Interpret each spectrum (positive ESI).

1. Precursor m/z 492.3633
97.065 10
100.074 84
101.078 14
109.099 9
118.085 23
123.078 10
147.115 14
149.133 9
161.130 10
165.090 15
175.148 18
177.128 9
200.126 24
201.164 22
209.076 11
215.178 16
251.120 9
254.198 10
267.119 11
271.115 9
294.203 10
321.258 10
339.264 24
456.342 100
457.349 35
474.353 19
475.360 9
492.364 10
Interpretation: Ion formula probably C29H50NO5+. A better scan would help confirm this. RT 360 s.

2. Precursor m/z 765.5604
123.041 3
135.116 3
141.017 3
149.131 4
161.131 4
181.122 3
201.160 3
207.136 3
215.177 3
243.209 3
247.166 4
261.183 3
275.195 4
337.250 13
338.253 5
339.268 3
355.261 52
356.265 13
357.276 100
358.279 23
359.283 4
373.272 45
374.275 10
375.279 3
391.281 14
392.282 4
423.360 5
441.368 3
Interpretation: C48H77O7+; most likely C48H76O7 as [M+H]+. No structure assigned. RT 365 s.
Ranked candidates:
CC(CCC(=O)OC1CCC2(C)C(C1)CC(O)C1C2CCC2(C)C(C(C)CCC(=O)O)CCC12)C1CCC2C3C(=O)CC4CC(O)CCC4(C)C3CCC12C as [M+H]+ 0.20
CC(CCC(=O)O)C1CCC2C3C(O)CC4CC(OC(=O)CCC(C)C5CCC6C7C(O)CC8CC(O)CCC8(C)C7CC(O)C56C)CCC4(C)C3CCC12C as [M+H-H2O]+ 0.09
CC(CCC(=O)OC1CCC2(C)C(CCC3C2CC(O)C2(C)C(C(C)CCC(=O)O)CCC32)C1)C1CCC2C3CCC4CC(O)CCC4(C)C3CC(=O)C12C as [M+H]+ 0.04
CC(CCC(=O)O)C1CCC2C3C(O)CC4CC(OC(=O)CCC(C)C5CCC6C7CCC8CC(O)CCC8(C)C7CC(=O)C56C)CCC4(C)C3CCC12C as [M+H]+ (in silico) 0.03
none of these 0.64

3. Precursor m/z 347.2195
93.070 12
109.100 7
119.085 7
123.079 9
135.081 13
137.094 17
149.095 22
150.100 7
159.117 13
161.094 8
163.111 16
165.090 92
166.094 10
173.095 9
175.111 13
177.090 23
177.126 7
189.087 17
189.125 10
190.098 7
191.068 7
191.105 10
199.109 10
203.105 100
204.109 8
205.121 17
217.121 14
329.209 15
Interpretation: C21H31O4+; most likely C21H30O4 as [M+H]+. No structure assigned. A better scan would help confirm this. RT 372 s.
Ranked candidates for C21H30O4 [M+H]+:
Cc1c(C)c2c(c(C)c1O)C=CC(C)(CCCC(C)CCC(=O)O)O2 (in silico) 0.12
none of these 0.88

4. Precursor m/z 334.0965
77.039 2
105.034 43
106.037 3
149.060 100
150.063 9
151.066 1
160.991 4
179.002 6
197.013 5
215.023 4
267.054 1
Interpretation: Not annotated. RT 386 s.

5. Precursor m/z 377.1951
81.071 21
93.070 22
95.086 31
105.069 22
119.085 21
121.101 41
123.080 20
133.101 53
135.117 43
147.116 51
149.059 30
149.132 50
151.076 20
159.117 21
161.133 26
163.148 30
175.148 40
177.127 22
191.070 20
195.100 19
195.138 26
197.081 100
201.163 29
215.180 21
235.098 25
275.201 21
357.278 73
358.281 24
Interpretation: C21H29O6+; most likely C21H28O6 as [M+H]+. No structure assigned. RT 390 s.

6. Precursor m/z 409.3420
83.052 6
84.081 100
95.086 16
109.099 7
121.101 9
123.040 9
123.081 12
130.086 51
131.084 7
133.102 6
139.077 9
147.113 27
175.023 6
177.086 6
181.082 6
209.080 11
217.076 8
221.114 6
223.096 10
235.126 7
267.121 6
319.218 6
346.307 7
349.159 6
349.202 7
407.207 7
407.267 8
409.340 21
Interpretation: Likely the lipid FA 18:2 amide of lysine (C24H44N2O3, [M+H]+). RT 402 s.

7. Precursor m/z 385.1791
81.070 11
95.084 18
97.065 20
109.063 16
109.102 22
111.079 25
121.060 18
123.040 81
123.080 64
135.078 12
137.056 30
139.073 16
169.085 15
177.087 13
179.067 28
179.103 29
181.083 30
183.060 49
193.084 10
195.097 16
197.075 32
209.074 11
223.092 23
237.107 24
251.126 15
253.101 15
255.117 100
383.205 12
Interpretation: Tentative formulas, best first: C18H29N2O5S+, score 0.11. Fragments with one fitting formula: 109.102 C8H13+. RT 569 s.

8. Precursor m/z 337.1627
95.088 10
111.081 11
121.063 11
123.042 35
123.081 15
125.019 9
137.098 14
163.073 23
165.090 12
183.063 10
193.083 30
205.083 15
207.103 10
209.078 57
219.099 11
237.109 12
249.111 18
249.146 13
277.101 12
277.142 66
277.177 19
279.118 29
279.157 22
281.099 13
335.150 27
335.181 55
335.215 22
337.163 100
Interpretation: Ion formula probably C16H26NaO6+. This spectrum alone may not be enough to confirm it. RT 785 s.

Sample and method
Sample origin: Homo sapiens
Mass spectrometer: maXis
Study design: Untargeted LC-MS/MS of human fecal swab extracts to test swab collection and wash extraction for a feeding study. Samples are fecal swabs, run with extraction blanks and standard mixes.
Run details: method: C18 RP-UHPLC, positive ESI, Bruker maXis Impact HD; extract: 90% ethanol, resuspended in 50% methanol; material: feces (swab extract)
Title: feeding study
Repository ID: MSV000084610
